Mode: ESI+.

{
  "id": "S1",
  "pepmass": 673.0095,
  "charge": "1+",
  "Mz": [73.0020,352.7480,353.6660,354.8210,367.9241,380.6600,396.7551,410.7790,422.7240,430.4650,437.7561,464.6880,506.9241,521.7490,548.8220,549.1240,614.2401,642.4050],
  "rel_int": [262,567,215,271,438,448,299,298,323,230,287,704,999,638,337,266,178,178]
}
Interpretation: Likely inorganic or metal-containing ion. Estimated probability 0.65. Elutes at 39.5 min.

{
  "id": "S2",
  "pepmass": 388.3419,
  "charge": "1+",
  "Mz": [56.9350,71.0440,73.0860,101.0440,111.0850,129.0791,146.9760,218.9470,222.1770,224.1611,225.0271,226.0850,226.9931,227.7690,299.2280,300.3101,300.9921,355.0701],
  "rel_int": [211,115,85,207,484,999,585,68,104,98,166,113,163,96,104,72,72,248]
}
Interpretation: Tentative composition C22H46NO4+. Some main peaks are unassigned, so the spectrum may be mixed. Elutes at 39.5 min.

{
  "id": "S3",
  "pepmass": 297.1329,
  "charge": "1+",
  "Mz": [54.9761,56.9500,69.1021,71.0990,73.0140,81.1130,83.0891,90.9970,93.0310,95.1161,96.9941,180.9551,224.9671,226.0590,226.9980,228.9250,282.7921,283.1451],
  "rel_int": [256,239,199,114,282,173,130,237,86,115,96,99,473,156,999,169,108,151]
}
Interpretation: Formula: undetermined. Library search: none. Elutes at 39.6 min.

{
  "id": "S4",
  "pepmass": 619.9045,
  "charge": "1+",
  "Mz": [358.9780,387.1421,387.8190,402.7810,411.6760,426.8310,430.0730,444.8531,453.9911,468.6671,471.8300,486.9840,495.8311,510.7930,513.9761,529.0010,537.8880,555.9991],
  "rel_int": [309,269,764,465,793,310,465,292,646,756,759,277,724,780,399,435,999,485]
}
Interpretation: Likely inorganic or metal-containing ion. Estimated probability 0.65. Elutes at 39.6 min.

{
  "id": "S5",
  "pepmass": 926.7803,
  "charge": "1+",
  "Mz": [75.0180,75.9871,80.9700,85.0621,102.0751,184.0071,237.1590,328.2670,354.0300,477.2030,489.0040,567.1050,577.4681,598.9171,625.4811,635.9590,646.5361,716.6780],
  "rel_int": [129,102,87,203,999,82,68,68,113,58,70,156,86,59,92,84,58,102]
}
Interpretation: Tentative composition C58H104NO7+. Elutes at 39.6 min.

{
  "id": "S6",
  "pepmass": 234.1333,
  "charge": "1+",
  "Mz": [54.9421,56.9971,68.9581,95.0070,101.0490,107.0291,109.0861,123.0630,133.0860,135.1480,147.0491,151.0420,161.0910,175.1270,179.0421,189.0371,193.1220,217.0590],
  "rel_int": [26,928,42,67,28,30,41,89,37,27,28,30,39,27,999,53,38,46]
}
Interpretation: Tentative composition C10H20NO5+. Some main peaks are unassigned, so the spectrum may be mixed. Elutes at 39.6 min.

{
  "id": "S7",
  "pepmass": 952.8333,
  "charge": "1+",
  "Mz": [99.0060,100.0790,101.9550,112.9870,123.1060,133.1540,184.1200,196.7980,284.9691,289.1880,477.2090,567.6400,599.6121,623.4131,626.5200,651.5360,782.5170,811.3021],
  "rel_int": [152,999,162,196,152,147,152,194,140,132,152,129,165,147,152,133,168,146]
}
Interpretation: Ion formula C61H110NO6+; adduct and structure open. Elutes at 39.6 min.

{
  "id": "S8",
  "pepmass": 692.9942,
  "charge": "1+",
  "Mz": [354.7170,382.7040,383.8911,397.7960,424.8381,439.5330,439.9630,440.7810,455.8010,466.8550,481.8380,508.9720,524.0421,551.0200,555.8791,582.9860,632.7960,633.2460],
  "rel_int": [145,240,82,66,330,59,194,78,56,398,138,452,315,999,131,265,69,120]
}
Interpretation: Likely inorganic or metal-containing ion. Estimated probability 0.65. Elutes at 39.6 min.

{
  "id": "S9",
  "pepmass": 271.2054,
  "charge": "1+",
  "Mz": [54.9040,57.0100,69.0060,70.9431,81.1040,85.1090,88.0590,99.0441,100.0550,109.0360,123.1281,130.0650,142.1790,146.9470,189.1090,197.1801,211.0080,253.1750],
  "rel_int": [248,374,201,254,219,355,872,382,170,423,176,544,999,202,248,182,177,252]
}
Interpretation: Formula: undetermined. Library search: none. Elutes at 39.6 min.

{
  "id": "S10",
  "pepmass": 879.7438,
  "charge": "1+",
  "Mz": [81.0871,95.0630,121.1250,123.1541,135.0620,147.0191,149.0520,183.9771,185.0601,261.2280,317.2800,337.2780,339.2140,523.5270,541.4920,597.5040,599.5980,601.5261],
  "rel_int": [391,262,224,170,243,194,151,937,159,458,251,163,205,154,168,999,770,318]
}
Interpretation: Tentative composition C57H99O6+. Elutes at 39.6 min.

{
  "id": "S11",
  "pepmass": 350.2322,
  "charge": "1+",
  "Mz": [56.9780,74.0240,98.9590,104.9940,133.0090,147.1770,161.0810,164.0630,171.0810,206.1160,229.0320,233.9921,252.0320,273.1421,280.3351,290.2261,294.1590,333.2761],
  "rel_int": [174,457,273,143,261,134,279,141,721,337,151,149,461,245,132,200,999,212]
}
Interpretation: Tentative composition C20H32NO4+. Elutes at 39.6 min.

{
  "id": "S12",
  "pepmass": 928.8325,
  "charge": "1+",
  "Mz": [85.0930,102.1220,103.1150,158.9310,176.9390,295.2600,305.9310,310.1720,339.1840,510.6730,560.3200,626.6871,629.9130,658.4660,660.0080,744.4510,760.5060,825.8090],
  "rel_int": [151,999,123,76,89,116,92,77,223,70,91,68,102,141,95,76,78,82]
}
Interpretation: Tentative composition C59H110NO6+. Some main peaks are unassigned, so the spectrum may be mixed. Elutes at 39.6 min.

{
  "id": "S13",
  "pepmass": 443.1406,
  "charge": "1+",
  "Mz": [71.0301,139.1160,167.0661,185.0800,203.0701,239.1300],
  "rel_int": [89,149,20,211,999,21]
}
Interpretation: Tentative formulas, best first: C17H23N4O10+ (score 0.27, explains 66%). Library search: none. Elutes at 39.6 min.

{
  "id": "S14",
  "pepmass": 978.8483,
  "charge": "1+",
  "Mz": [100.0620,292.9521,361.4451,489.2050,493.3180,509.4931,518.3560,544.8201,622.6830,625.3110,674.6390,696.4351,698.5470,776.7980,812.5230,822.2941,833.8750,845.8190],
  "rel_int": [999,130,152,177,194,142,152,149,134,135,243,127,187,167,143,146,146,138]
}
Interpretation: Ion formula C63H112NO6+; adduct and structure open. Elutes at 39.6 min.

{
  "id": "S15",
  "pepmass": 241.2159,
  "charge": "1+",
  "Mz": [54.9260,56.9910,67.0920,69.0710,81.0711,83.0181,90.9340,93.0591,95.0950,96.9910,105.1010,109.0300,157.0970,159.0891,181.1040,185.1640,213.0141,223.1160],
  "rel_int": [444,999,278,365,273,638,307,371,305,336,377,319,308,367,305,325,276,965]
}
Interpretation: Formula: undetermined. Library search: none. Elutes at 39.6 min.

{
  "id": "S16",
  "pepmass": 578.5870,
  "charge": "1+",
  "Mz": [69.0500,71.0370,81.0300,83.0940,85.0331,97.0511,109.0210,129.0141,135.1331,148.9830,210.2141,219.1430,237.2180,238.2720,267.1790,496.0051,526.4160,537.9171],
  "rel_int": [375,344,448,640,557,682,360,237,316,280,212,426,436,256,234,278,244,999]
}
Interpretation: Tentative composition C38H76NO2+. Some main peaks are unassigned, so the spectrum may be mixed. Elutes at 39.7 min.

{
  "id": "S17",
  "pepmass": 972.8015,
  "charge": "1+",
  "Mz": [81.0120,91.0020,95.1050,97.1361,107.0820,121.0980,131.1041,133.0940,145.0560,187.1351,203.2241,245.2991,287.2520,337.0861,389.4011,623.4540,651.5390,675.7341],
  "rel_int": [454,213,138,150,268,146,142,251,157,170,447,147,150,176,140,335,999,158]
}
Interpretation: Ion formula C63H106NO6+; adduct and structure open. Elutes at 39.7 min.

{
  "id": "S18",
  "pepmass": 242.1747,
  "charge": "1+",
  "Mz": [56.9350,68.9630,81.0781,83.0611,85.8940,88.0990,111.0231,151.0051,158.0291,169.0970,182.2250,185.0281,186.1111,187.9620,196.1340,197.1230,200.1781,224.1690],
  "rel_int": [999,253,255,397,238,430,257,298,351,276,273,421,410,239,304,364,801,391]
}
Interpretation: Neutral losses: C4H8 to 186.1111. Formula: undetermined. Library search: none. Elutes at 39.7 min.

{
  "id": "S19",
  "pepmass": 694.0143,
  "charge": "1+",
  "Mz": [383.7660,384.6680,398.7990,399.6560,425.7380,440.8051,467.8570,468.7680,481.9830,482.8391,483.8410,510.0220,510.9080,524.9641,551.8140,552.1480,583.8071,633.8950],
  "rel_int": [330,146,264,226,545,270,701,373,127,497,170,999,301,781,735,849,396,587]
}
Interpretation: Likely inorganic or metal-containing ion. Estimated probability 0.65. Elutes at 39.7 min.

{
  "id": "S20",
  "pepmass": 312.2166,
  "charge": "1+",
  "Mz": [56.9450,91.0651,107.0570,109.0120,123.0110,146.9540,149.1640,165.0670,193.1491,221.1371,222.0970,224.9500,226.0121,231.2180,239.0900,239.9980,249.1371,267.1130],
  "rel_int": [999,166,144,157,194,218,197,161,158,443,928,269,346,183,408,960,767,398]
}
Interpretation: Tentative composition C17H30NO4+. A better scan would help confirm this. Some main peaks are unassigned, so the spectrum may be mixed. Elutes at 39.7 min.

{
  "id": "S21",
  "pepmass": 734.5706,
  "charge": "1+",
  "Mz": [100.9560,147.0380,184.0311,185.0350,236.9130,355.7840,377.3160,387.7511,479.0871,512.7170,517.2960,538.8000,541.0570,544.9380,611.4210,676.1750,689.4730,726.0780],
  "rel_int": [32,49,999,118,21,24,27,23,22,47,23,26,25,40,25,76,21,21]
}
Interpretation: Tentative composition C40H81NO8P+. Likely class: Glycerophospholipids. Estimated probability 0.85. Elutes at 39.7 min.

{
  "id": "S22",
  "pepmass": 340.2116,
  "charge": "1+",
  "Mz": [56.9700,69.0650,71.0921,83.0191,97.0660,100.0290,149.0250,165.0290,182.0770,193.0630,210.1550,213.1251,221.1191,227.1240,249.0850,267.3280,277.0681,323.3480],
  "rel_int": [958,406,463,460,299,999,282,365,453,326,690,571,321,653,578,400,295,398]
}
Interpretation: Formula: undetermined. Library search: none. Elutes at 39.7 min.

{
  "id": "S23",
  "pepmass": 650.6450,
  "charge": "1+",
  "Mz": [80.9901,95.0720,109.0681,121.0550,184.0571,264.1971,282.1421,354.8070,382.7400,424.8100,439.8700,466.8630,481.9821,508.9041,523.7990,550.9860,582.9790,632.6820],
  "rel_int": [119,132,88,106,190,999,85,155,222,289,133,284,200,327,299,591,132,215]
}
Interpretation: Formula: undetermined. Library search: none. Elutes at 39.7 min.

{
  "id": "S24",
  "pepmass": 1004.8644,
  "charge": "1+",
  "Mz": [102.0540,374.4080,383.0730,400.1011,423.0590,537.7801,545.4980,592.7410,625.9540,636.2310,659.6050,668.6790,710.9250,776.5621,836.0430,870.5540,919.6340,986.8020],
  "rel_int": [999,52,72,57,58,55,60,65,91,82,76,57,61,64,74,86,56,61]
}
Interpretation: Tentative composition C65H114NO6+. Estimated probability 0.87. Elutes at 39.7 min.

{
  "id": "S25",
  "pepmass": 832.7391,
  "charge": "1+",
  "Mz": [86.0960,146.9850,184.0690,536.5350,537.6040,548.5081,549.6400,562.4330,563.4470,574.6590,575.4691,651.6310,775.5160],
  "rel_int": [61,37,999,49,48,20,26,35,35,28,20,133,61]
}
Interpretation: Tentative composition C52H98NO6+. Some main peaks are unassigned, so the spectrum may be mixed. Elutes at 39.7 min.

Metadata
Organism: Homo sapiens
Acquired on: Orbitrap Eclipse
Method: MS/MS in quadrupole linear ion trap
Material: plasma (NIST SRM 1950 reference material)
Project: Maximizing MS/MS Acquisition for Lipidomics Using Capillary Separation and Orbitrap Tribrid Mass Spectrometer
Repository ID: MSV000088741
